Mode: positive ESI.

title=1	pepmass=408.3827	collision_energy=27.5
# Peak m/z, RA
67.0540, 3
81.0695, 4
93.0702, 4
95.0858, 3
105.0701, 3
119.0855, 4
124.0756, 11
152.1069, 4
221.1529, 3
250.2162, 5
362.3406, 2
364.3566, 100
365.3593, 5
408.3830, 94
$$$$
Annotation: Candidate ion formulas, none certain: C26H50NO2+ (score 0.86, explains 84%). If C26H50NO2+: main product ions: 364.3566 C24H46NO+, 250.2162 C16H28NO+, 124.0756 C7H10NO+.

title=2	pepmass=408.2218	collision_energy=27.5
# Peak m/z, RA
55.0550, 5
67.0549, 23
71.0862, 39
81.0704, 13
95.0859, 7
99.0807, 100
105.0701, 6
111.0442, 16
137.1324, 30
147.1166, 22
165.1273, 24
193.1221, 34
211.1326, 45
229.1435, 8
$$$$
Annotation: Best ion formula, uncertain: C18H34NO9+.
Fragment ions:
- 229.1435 C12H21O4+ (loss of C6H13NO5)
- 211.1326 C12H19O3+ (loss of C6H15NO6)
- 193.1221 C12H17O2+
- 165.1273 C11H17O+
- 147.1166 C11H15+
- 137.1324 C10H17+
- 111.0442 C6H7O2+
- 105.0701 C8H9+
- 99.0807 C6H11O+
- 95.0859 C7H11+
- 81.0704 C6H9+
- 71.0862 C5H11+
- 67.0549 C5H7+
- 55.0550 C4H7+

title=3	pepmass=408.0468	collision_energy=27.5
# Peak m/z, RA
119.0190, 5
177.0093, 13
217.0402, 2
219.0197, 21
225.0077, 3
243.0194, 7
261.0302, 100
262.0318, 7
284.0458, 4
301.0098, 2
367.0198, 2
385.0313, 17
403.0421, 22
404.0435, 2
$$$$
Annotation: No annotation.

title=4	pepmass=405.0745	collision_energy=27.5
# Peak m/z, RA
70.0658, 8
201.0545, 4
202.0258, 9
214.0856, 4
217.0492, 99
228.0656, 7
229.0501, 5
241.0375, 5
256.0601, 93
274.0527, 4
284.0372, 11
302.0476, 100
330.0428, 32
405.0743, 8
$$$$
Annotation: Mass differences fit C2H5NO2 to 330.0428. Candidate ion formulas, none certain: C18H17N2O7S+ (score 0.75, explains 97%). The first would be C18H16N2O7S as [M+H]+. If C18H17N2O7S+: peaks explained: 330.0428 C16H12NO5S+, 302.0476 C15H12NO4S+, 284.0372 C15H10NO3S+, 274.0527 C14H12NO3S+, 256.0601 C14H10NO4+, 228.0656 C13H10NO3+, 214.0856 C13H12NO2+, 70.0658 C4H8N+.

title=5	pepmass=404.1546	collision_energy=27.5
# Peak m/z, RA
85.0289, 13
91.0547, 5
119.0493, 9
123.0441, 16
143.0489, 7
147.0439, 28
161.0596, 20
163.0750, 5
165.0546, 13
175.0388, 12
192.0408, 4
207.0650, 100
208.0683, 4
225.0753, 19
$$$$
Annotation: [M+NH4]+ of C17H22O10; a weak lead is Sinapic acid O-glucoside, COc1cc(C=CC(=O)O)cc(OC)c1OC1OC(CO)C(O)C(O)C1O or something close to it. Likely class: Organooxygen compounds.
Fragment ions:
- 225.0753 C11H13O5+ (loss of C6H13NO5)
- 207.0650 C11H11O4+ (loss of C6H15NO6)
- 175.0388 C10H7O3+
- 165.0546 C9H9O3+
- 163.0750 C10H11O2+
- 161.0596 C10H9O2+
- 147.0439 C9H7O2+
- 143.0489 C10H7O+
- 123.0441 C7H7O2+
- 119.0493 C8H7O+
- 91.0547 C7H7+
- 85.0289 C4H5O2+
Possible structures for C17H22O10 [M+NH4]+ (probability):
- Sinapic acid O-glucoside, COc1cc(C=CC(=O)O)cc(OC)c1OC1OC(CO)C(O)C(O)C1O, p=0.44
- Sinapoylhexoside, COc1cc(C=CC(=O)OC2OC(CO)C(O)C(O)C2O)cc(OC)c1O, p=0.40
- other, p=0.16

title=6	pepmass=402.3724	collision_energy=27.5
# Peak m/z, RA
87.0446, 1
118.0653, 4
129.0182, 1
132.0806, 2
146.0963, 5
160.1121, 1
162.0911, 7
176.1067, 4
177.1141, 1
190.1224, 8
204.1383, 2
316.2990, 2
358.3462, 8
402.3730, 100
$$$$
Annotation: Best ion formula, uncertain: C27H48NO+.
Fragment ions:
- 402.3730 C27H48NO+ precursor
- 358.3462 C25H44N+ (loss of C2H4O)
- 204.1383 C13H18NO+ (loss of C14H30)
- 190.1224 C12H16NO+
- 176.1067 C11H14NO+
- 162.0911 C10H12NO+
- 160.1121 C11H14N+
- 146.0963 C10H12N+
- 132.0806 C9H10N+
- 118.0653 C8H8N+

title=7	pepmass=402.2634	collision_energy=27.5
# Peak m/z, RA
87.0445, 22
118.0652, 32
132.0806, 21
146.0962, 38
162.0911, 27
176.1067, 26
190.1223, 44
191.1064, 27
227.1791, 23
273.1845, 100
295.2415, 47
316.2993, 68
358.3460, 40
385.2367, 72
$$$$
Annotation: Best ion formula, uncertain: C24H36NO4+.
Fragment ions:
- 385.2367 C24H33O4+ (loss of NH3)
- 295.2415 C22H31+ (loss of C2H5NO4)
- 273.1845 C18H25O2+ (loss of C6H11NO2)
- 227.1791 C17H23+ (loss of C7H13NO4)
- 191.1064 C12H15O2+
- 190.1223 C12H16NO+
- 176.1067 C11H14NO+
- 162.0911 C10H12NO+
- 146.0962 C10H12N+
- 132.0806 C9H10N+
- 118.0652 C8H8N+
- 87.0445 C4H7O2+
Possible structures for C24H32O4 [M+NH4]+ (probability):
- Resibufogenin, CC12CCC(O)CC1CCC1C2CCC2(C)C(c3ccc(=O)oc3)CC3OC312, p=0.26
- Etynodiol diacetate, C#CC1(OC(C)=O)CCC2C3CCC4=CC(OC(C)=O)CCC4C3CCC21C, p=0.09
- CC12CCC(O)CC1CCC1C2CCC2(C)C(c3ccc(=O)oc3)CC(=O)C12, p=0.04
- other, p=0.61

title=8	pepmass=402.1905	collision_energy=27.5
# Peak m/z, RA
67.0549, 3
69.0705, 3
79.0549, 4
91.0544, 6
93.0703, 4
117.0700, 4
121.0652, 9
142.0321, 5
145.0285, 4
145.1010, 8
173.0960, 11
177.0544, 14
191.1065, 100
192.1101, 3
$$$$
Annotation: Best ion formula, uncertain: C22H28NO6+.
Fragment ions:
- 191.1065 C12H15O2+
- 177.0544 C10H9O3+
- 173.0960 C12H13O+
- 145.1010 C11H13+
- 145.0285 C9H5O2+
- 121.0652 C8H9O+
- 91.0544 C7H7+

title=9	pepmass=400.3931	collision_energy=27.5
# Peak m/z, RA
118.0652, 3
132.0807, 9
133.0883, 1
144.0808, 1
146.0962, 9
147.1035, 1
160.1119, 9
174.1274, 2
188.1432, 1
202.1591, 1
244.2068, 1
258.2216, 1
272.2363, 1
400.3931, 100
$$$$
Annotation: Best ion formula, uncertain: C28H50N+.
Fragment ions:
- 400.3931 C28H50N+ precursor
- 258.2216 C18H28N+ (loss of C10H22)
- 244.2068 C17H26N+ (loss of C11H24)
- 202.1591 C14H20N+ (loss of C14H30)
- 188.1432 C13H18N+
- 174.1274 C12H16N+
- 160.1119 C11H14N+
- 146.0962 C10H12N+
- 132.0807 C9H10N+
- 118.0652 C8H8N+
Possible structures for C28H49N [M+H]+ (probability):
- N-(2-henicosan-2-ylphenyl)methanimine, C=Nc1ccccc1C(C)CCCCCCCCCCCCCCCCCCC, p=0.25
- N-[(Z)-3-methylhenicos-2-en-2-yl]aniline, CCCCCCCCCCCCCCCCCCC(C)=C(C)Nc1ccccc1, p=0.04
- 3,3-dimethyl-1-octadecyl-2H-indole, CCCCCCCCCCCCCCCCCCN1CC(C)(C)c2ccccc21, p=0.03
- other, p=0.68

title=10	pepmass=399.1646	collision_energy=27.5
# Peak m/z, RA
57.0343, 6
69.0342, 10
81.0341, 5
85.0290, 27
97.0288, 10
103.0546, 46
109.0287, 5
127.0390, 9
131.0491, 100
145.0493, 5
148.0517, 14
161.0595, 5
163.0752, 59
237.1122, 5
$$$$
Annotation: [M+H-H2O]+ of C19H28O10; a weak lead is COc1cc(C=CCO)ccc1OC(CO)COC1OC(CO)C(O)C(O)C1O or something close to it.
Fragment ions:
- 237.1122 C13H17O4+ (loss of C6H10O5)
- 163.0752 C10H11O2+
- 161.0595 C10H9O2+
- 148.0517 C9H8O2+•
- 145.0493 C6H9O4+
- 131.0491 C9H7O+
- 127.0390 C6H7O3+
- 109.0287 C6H5O2+
- 103.0546 C8H7+
- 97.0288 C5H5O2+
- 85.0290 C4H5O2+
- 81.0341 C5H5O+
- 69.0342 C4H5O+
- 57.0343 C3H5O+
Possible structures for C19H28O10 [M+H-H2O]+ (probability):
- COc1cc(C=CCO)ccc1OC(CO)COC1OC(CO)C(O)C(O)C1O, p=0.14
- COc1cc(C=CCOC(CO)COC2OC(CO)C(O)C(O)C2O)ccc1O, p=0.04
- other, p=0.82

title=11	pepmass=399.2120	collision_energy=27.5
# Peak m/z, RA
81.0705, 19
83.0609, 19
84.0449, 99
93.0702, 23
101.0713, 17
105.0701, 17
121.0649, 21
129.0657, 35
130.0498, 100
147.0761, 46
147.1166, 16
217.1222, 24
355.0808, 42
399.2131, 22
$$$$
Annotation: Likely formula C19H30N2O7 ([M+H]+, ion C19H31N2O7+). Likely class: Carboxylic acids and derivatives.
Fragment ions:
- 399.2131 C19H31N2O7+ precursor
- 217.1222 C14H17O2+ (loss of C5H14N2O5)
- 147.1166 C11H15+
- 147.0761 C5H11N2O3+
- 130.0498 C5H8NO3+
- 129.0657 C5H9N2O2+
- 121.0649 C8H9O+
- 105.0701 C8H9+
- 101.0713 C4H9N2O+
- 93.0702 C7H9+
- 84.0449 C4H6NO+
- 83.0609 C4H7N2+
- 81.0705 C6H9+

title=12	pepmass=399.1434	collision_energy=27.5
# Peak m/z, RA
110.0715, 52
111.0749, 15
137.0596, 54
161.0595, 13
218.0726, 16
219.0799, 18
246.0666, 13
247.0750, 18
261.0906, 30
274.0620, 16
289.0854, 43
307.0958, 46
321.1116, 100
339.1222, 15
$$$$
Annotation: [M+H]+ of C22H22O7; a weak lead is COc1cc(C2Oc3c(OC)cc(C=CC=O)cc3C2COC(C)=O)ccc1O or something close to it.
Fragment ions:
- 339.1222 C20H19O5+ (loss of C2H4O2)
- 321.1116 C20H17O4+ (loss of C2H6O3)
- 307.0958 C19H15O4+ (loss of C3H8O3)
- 289.0854 C19H13O3+ (loss of C3H10O4)
- 261.0906 C18H13O2+ (loss of C4H10O5)
- 247.0750 C17H11O2+ (loss of C5H12O5)
- 219.0799 C16H11O+ (loss of C6H12O6)
- 218.0726 C16H10O+•
- 161.0595 C10H9O2+
- 137.0596 C8H9O2+
Possible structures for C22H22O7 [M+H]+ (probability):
- COc1cc(C2Oc3c(OC)cc(C=CC=O)cc3C2COC(C)=O)ccc1O, p=0.38
- other, p=0.62

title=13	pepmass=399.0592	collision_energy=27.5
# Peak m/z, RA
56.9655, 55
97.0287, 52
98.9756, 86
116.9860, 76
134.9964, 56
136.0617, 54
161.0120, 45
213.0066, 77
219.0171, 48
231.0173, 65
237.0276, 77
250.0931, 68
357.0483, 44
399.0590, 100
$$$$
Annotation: Reads as calcium adduct ion (CaC15H19O10+).

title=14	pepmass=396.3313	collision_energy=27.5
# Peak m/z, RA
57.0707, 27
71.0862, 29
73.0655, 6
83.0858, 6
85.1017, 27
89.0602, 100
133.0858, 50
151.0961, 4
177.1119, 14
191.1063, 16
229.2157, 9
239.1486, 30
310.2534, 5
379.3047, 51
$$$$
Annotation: [M+NH4]+ of C20H42O6; a weak lead is 2-[2-[2-[2-(2-decoxyethoxy)ethoxy]ethoxy]ethoxy]ethanol, CCCCCCCCCCOCCOCCOCCOCCOCCO or something close to it. Likely class: Organooxygen compounds.
Fragment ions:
- 379.3047 C20H43O6+ (loss of NH3)
- 239.1486 C10H23O6+ (loss of C10H23N)
- 177.1119 C8H17O4+
- 151.0961 C6H15O4+
- 133.0858 C6H13O3+
- 89.0602 C4H9O2+
- 85.1017 C6H13+
- 83.0858 C6H11+
- 73.0655 C4H9O+
- 71.0862 C5H11+
- 57.0707 C4H9+
Possible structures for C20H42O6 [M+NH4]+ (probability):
- 2-[2-[2-[2-(2-decoxyethoxy)ethoxy]ethoxy]ethoxy]ethanol, CCCCCCCCCCOCCOCCOCCOCCOCCO, p=0.52
- CCCCC(C)CCCCOCCOCCOCCOCCOCCO, p=0.06
- CCCCCCC(C)CCOCCOCCOCCOCCOCCO, p=0.05
- CC(C)CCCCCCCOCCOCCOCCOCCOCCO, p=0.04
- CCCCCC(C)CCCOCCOCCOCCOCCOCCO, p=0.04
- other, p=0.29

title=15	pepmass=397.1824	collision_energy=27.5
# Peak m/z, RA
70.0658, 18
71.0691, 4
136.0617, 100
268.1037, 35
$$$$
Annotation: Likely formula C16H24N6O6 ([M+H]+, ion C16H25N6O6+). Likely class: Purine nucleosides.
Fragment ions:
- 268.1037 C10H14N5O4+ (loss of C6H11NO2)
- 136.0617 C5H6N5+
- 70.0658 C4H8N+

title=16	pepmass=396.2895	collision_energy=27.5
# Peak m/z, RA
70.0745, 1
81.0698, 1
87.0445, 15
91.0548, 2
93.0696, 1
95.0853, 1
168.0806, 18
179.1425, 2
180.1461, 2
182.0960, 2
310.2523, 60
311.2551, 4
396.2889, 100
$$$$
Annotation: Best ion formula, uncertain: C26H38NO2+.
Fragment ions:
- 396.2889 C26H38NO2+ precursor
- 310.2523 C22H32N+ (loss of C4H6O2)
- 182.0960 C13H12N+
- 168.0806 C12H10N+
- 87.0445 C4H7O2+

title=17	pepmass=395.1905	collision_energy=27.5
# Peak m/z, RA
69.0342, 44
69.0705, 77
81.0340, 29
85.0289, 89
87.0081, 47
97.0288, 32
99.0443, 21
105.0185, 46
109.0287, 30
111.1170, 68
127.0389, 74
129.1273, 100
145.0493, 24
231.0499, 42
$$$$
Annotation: Low-mass fragments fit 129.1273 C8H17O+, 127.0389 C6H7O3+, 111.1170 C8H15+, 109.0287 C6H5O2+, 105.0185 C3H5O4+, 99.0443 C5H7O2+, 97.0288 C5H5O2+, 87.0081 C3H3O3+, 85.0289 C4H5O2+, 81.0340 C5H5O+, 69.0705 C5H9+, 69.0342 C4H5O+.

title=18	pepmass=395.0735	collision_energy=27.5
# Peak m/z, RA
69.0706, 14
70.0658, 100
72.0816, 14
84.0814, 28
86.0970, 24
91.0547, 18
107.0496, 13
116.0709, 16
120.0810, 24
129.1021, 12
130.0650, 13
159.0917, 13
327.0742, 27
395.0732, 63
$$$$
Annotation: Low-mass fragments fit 159.0917 C10H11N2+, 130.0650 C9H8N+, 120.0810 C8H10N+, 116.0709 C5H10NO2+, 107.0496 C7H7O+, 91.0547 C7H7+, 86.0970 C5H12N+, 84.0814 C5H10N+, 70.0658 C4H8N+, 69.0706 C5H9+.

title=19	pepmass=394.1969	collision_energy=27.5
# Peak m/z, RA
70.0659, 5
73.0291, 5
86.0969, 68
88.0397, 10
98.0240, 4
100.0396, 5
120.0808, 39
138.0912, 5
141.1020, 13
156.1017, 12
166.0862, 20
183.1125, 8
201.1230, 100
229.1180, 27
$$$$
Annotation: [M+H]+ of C19H27N3O6; a weak lead is Asp-Ile-Phe, CCC(C)C(NC(=O)C(N)CC(=O)O)C(=O)NC(Cc1ccccc1)C(=O)O or something close to it. Likely class: Polypeptides.
Fragment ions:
- 229.1180 C10H17N2O4+ (loss of C9H11NO2)
- 201.1230 C9H17N2O3+ (loss of C10H11NO3)
- 183.1125 C9H15N2O2+
- 166.0862 C9H12NO2+
- 156.1017 C8H14NO2+
- 141.1020 C7H13N2O+
- 138.0912 C8H12NO+
- 120.0808 C8H10N+
- 100.0396 C4H6NO2+
- 98.0240 C4H4NO2+
- 88.0397 C3H6NO2+
- 86.0969 C5H12N+
- 73.0291 C3H5O2+
- 70.0659 C4H8N+
Possible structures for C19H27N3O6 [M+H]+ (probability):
- Asp-Ile-Phe, CCC(C)C(NC(=O)C(N)CC(=O)O)C(=O)NC(Cc1ccccc1)C(=O)O, p=0.51
- Asp-Leu-Phe, CC(C)CC(NC(=O)C(N)CC(=O)O)C(=O)NC(Cc1ccccc1)C(=O)O, p=0.07
- other, p=0.42

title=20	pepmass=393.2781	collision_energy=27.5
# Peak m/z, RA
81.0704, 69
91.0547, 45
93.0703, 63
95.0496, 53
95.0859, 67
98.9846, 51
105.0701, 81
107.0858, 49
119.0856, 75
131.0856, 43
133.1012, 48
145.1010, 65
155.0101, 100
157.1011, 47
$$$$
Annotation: Low-mass fragments fit 157.1011 C12H13+, 145.1010 C11H13+, 133.1012 C10H13+, 131.0856 C10H11+, 119.0856 C9H11+, 107.0858 C8H11+, 105.0701 C8H9+, 95.0859 C7H11+, 95.0496 C6H7O+, 93.0703 C7H9+, 91.0547 C7H7+, 81.0704 C6H9+.

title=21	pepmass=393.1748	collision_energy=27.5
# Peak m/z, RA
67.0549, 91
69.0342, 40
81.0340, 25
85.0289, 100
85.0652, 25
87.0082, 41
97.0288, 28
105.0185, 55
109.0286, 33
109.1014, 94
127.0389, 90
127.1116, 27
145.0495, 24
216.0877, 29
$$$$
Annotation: Low-mass fragments fit 127.0389 C6H7O3+, 109.1014 C8H13+, 109.0286 C6H5O2+, 105.0185 C3H5O4+, 97.0288 C5H5O2+, 87.0082 C3H3O3+, 85.0652 C5H9O+, 85.0289 C4H5O2+, 81.0340 C5H5O+, 69.0342 C4H5O+, 67.0549 C5H7+.

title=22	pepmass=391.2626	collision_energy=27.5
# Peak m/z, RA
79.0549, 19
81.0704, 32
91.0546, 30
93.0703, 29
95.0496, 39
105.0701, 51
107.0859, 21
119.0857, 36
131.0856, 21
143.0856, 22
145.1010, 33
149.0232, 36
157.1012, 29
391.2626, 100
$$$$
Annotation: Low-mass fragments fit 157.1012 C12H13+, 145.1010 C11H13+, 143.0856 C11H11+, 131.0856 C10H11+, 119.0857 C9H11+, 107.0859 C8H11+, 105.0701 C8H9+, 95.0496 C6H7O+, 93.0703 C7H9+, 91.0546 C7H7+, 81.0704 C6H9+, 79.0549 C6H7+. Candidate ion formulas, none certain: C19H39N2O4S+ (score 0.15, explains 100%).

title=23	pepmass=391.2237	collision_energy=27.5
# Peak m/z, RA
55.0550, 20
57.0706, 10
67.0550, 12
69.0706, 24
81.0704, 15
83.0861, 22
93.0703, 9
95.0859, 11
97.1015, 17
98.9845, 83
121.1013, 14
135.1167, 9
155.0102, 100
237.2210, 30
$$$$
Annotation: Best ion formula, uncertain: C19H36O6P+.
Fragment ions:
- 237.2210 C16H29O+ (loss of C3H7O5P)
- 155.0102 C3H8O5P+
- 135.1167 C10H15+
- 121.1013 C9H13+
- 98.9845 H4O4P+
- 97.1015 C7H13+
- 95.0859 C7H11+
- 93.0703 C7H9+
- 83.0861 C6H11+
- 81.0704 C6H9+
- 69.0706 C5H9+
- 67.0550 C5H7+
- 57.0706 C4H9+
- 55.0550 C4H7+

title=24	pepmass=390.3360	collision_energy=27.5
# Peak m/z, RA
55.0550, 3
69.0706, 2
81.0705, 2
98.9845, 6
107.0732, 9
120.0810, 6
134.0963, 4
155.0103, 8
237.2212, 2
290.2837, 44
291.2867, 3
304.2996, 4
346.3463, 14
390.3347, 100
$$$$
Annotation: Mass differences fit CO2 to 346.3463. Candidate ion formulas, none certain: C25H44NO2+ (score 0.76, explains 73%). The first would be C25H43NO2 as [M+H]+. If C25H44NO2+: peaks explained: 346.3463 C24H44N+, 304.2996 C21H38N+, 290.2837 C20H36N+, 237.2212 C16H29O+, 134.0963 C9H12N+, 120.0810 C8H10N+, 81.0705 C6H9+, 69.0706 C5H9+, 55.0550 C4H7+.

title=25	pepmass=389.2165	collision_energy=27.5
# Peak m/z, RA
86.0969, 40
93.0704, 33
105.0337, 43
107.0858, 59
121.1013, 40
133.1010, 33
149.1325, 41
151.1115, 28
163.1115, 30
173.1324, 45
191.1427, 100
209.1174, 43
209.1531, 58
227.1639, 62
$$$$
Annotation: Mass differences fit C6H10O5 to 227.1639, C6H12O6 to 209.1531. Low-mass fragments fit 173.1324 C13H17+, 149.1325 C11H17+, 133.1010 C10H13+, 121.1013 C9H13+, 107.0858 C8H11+, 93.0704 C7H9+, 86.0969 C5H12N+.

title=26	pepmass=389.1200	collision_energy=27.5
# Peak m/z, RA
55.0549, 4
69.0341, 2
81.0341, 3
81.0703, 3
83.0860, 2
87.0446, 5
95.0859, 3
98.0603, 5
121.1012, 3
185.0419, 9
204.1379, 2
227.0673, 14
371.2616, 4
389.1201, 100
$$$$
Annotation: Mass differences fit C6H10O5 to 227.0673. Low-mass fragments fit 121.1012 C9H13+, 98.0603 C5H8NO+, 95.0859 C7H11+, 87.0446 C4H7O2+, 83.0860 C6H11+, 81.0703 C6H9+, 81.0341 C5H5O+, 69.0341 C4H5O+, 55.0549 C4H7+.

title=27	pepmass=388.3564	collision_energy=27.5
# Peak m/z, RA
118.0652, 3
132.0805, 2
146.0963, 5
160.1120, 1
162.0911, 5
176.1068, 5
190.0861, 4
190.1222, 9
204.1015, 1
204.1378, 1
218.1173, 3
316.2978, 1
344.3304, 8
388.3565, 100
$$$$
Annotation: Best ion formula, uncertain: C26H46NO+.
Fragment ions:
- 388.3565 C26H46NO+ precursor
- 344.3304 C24H42N+ (loss of C2H4O)
- 204.1378 C13H18NO+ (loss of C13H28)
- 190.1222 C12H16NO+ (loss of C14H30)
- 176.1068 C11H14NO+
- 162.0911 C10H12NO+
- 160.1120 C11H14N+
- 146.0963 C10H12N+
- 132.0805 C9H10N+
- 118.0652 C8H8N+

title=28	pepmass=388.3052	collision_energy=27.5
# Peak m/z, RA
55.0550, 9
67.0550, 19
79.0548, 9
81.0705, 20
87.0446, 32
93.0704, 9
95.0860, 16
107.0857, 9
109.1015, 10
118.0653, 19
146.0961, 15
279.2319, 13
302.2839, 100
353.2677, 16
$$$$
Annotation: Best ion formula, uncertain: C21H42NO5+.
Fragment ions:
- 353.2677 C21H37O4+ (loss of H2O + NH3)
- 279.2319 C18H31O2+ (loss of C3H11NO3)
- 146.0961 C10H12N+
- 118.0653 C8H8N+
- 109.1015 C8H13+
- 107.0857 C8H11+
- 95.0860 C7H11+
- 93.0704 C7H9+
- 87.0446 C4H7O2+
- 81.0705 C6H9+
- 79.0548 C6H7+
- 67.0550 C5H7+
- 55.0550 C4H7+

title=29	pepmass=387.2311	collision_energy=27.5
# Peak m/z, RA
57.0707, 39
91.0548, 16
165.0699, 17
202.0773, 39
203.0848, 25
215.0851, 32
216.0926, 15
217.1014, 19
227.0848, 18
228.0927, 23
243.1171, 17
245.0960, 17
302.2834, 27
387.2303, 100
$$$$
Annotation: Best ion formula, uncertain: C27H31O2+.
Fragment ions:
- 387.2303 C27H31O2+ precursor
- 245.0960 C18H13O+ (loss of C9H18O)
- 243.1171 C19H15+ (loss of C8H16O2)
- 217.1014 C17H13+ (loss of C10H18O2)
- 215.0851 C17H11+ (loss of C10H20O2)
- 203.0848 C16H11+ (loss of C11H20O2)
- 202.0773 C16H10+•
- 165.0699 C13H9+
- 91.0548 C7H7+
- 57.0707 C4H9+
Possible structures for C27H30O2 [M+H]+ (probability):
- 11-pyren-1-ylundecanoic acid, O=C(O)CCCCCCCCCCc1ccc2ccc3cccc4ccc1c2c34, p=0.14
- 3-(6-octylpyren-1-yl)propanoic acid, CCCCCCCCc1ccc2ccc3c(CCC(=O)O)ccc4ccc1c2c43, p=0.03
- 1-hydroxy-1-pyren-1-ylundecan-2-one, CCCCCCCCCC(=O)C(O)c1ccc2ccc3cccc4ccc1c2c34, p=0.03
- other, p=0.80

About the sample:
Study organism: Coriandrum sativum
Acquired on: Q Exactive
Title: Reference metabolome of Coriandrum sativum, several tissues, redundant spectra removed
